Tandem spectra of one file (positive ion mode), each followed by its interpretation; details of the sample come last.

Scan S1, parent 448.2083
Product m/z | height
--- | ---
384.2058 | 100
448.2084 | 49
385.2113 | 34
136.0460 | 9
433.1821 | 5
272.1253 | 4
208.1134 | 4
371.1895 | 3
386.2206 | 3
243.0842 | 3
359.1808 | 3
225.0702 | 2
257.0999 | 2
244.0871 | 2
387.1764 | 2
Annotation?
Candidate ion formulas, none certain: C22H30N3O7+ (66% of fragment height). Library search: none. It comes off at 2.3 min.

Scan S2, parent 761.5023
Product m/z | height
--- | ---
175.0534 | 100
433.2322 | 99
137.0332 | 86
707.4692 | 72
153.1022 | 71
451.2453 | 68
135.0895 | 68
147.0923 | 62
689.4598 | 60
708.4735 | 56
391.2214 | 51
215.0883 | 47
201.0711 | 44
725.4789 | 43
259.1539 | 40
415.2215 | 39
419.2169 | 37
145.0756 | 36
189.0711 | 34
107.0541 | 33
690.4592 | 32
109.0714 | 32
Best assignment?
Mass differences fit 2 H2O to 725.4789, 3 H2O to 707.4692. Small ions: 153.1022 C8H13N2O+, 147.0923 C9H11N2+, 145.0756 C9H9N2+. No formula scored well. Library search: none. It comes off at 6.2 min.

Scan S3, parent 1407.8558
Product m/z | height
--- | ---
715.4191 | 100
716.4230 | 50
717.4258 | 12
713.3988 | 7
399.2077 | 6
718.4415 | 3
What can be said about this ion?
Best ion formula, uncertain: C84H120NaO16+. This ion alone may not settle the call. Much of the strong signal is not assigned to this ion. It comes off at 6.8 min.

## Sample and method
Organism: Sarcophyton glaucum
MS platform: maXis
Study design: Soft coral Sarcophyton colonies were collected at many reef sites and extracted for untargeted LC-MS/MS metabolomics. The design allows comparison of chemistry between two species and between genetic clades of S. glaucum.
Method: C18 reverse phase, ESI positive, maXis
Extract: dichloromethane-methanol (1:1)
Material: soft coral tissue, dried
Genotype: clade F
Latitude and longitude as deposited: 7.54 N, 134.47 E
Dataset: Sarcophyton coral samples from Palau
Tags: coral
